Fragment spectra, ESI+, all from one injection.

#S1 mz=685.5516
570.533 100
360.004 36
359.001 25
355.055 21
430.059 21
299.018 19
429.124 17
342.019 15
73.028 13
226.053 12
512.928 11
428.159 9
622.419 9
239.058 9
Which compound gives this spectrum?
No annotation. RT = 54.7 min

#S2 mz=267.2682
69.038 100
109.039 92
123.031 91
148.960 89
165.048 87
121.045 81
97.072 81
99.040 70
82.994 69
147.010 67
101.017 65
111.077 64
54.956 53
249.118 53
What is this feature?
Not annotated. RT = 54.7 min

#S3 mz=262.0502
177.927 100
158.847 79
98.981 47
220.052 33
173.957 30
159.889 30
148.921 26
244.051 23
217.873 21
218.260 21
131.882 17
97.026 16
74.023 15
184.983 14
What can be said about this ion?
Unknown. RT = 54.7 min

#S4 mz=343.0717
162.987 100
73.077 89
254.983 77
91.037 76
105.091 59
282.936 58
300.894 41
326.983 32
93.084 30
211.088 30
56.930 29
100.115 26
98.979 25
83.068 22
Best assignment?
Unknown. RT = 54.7 min

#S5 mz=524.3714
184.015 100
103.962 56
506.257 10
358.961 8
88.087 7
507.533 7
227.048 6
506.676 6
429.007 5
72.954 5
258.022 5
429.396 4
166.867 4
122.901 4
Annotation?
Tentative composition C26H55NO7P+. Likely class: Glycerophospholipids. RT = 54.7 min.
Peak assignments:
  184.015 C7H7NO3P+

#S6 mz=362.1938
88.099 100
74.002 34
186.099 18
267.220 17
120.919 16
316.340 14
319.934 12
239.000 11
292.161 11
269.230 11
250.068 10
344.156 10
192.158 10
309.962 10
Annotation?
Tentative composition C18H29NNaO5+. Another ion of the same compound would help confirm this. RT = 54.7 min

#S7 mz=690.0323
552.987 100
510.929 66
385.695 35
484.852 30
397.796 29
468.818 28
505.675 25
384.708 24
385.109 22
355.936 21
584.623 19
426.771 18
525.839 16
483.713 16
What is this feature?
Reads as inorganic or metal-containing ion. RT = 54.7 min

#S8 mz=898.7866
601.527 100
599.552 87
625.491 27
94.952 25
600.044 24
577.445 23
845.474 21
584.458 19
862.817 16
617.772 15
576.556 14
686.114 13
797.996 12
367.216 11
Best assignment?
Composition C57H104NO6+; not identified further. RT = 54.7 min

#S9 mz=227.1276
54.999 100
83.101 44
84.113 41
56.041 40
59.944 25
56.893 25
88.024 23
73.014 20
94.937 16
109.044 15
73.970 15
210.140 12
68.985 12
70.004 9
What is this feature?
Composition C12H19O4+; not identified further. This scan alone may not settle the call. Much of the strong signal is not assigned to this ion. RT = 54.7 min

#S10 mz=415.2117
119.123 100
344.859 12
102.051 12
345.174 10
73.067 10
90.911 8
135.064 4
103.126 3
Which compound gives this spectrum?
Tentative composition C24H31O6+. This scan alone may not settle the call. Much of the strong signal is not assigned to this ion. RT = 54.8 min

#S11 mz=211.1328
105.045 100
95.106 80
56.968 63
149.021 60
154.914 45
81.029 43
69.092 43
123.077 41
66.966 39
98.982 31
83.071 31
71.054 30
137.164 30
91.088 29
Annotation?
Tentative composition C12H19O3+. Much of the strong signal is not assigned to this ion. RT = 54.7 min

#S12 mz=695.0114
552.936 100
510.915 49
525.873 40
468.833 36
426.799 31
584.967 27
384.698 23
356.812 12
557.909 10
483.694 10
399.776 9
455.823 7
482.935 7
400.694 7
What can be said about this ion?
Reads as inorganic or metal-containing ion. RT = 54.7 min

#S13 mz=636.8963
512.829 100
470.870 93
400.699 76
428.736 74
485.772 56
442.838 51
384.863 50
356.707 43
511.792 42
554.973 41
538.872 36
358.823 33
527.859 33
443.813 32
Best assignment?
Reads as inorganic or metal-containing ion. RT = 54.7 min

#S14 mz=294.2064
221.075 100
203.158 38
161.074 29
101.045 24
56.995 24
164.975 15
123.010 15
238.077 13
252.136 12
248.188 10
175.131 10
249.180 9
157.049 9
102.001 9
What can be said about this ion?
Tentative composition C17H28NO3+. Much of the strong signal is not assigned to this ion. RT = 54.7 min

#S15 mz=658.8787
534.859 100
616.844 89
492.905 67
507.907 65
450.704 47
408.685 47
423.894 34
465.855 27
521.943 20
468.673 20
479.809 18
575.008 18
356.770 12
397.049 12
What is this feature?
Reads as inorganic or metal-containing ion. RT = 54.7 min

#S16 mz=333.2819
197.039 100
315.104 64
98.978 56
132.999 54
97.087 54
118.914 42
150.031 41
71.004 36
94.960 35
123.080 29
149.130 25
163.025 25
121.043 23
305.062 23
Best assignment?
No annotation. RT = 54.7 min

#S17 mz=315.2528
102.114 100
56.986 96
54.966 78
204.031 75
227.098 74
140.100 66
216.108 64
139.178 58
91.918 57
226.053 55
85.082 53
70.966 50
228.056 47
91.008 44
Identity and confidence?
Tentative composition C18H35O4+. Much of the strong signal is not assigned to this ion. RT = 54.7 min

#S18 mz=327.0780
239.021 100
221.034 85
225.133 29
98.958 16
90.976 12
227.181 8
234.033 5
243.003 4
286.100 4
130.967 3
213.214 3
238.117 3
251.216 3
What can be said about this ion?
Formula candidates: C17H12FN2O4+, score 0.22. RT = 54.7 min

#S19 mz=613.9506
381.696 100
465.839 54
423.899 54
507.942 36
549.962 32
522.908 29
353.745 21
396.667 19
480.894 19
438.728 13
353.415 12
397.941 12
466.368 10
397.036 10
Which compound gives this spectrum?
Reads as inorganic or metal-containing ion. RT = 54.7 min

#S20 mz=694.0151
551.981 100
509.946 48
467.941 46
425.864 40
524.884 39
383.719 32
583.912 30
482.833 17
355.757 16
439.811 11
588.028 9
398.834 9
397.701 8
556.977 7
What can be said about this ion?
Reads as inorganic or metal-containing ion. RT = 54.7 min

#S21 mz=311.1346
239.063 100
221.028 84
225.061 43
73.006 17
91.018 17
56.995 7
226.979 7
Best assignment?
Reads as siloxane background ion. This scan alone may not settle the call. RT = 54.7 min

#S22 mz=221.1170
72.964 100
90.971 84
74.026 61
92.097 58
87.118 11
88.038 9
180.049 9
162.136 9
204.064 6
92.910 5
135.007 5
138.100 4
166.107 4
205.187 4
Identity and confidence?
Tentative composition C13H17O3+. Another ion of the same compound would help confirm this. Much of the strong signal is not assigned to this ion. RT = 54.7 min

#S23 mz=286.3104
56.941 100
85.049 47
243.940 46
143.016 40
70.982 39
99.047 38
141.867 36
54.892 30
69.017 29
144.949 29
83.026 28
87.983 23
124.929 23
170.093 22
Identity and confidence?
Tentative composition C18H40NO+. Much of the strong signal is not assigned to this ion. RT = 54.7 min

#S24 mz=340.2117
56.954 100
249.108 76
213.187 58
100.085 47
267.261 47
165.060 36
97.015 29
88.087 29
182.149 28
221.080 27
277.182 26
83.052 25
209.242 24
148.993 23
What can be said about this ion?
No confident match or formula. RT = 54.7 min

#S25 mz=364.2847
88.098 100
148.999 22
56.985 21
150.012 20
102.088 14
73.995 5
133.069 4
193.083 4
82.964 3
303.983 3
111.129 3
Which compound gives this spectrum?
Tentative composition C22H38NO3+. Much of the strong signal is not assigned to this ion. RT = 54.7 min

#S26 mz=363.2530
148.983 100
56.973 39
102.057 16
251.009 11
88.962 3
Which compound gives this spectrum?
Composition C22H35O4+; not identified further. This scan alone may not settle the call. Much of the strong signal is not assigned to this ion. RT = 54.7 min

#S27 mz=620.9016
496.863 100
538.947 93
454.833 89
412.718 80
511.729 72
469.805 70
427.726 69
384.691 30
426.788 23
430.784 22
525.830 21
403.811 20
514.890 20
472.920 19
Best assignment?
Reads as inorganic or metal-containing ion. RT = 54.7 min

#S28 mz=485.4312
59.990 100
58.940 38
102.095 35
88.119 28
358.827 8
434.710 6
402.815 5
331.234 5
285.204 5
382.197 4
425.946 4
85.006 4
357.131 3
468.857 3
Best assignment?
Tentative composition C28H57N2O4+. Another ion of the same compound would help confirm this. Much of the strong signal is not assigned to this ion. RT = 54.7 min

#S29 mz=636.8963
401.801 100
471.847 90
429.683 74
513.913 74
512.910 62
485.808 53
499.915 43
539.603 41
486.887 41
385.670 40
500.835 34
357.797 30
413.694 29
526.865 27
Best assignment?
Reads as inorganic or metal-containing ion. RT = 54.7 min

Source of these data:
Species: Homo sapiens
Acquired on: Orbitrap Eclipse
Study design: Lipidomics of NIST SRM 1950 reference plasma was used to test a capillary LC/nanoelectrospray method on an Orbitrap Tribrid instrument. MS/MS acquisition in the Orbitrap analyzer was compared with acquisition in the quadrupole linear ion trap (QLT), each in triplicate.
Method: MS/MS in quadrupole linear ion trap
Material: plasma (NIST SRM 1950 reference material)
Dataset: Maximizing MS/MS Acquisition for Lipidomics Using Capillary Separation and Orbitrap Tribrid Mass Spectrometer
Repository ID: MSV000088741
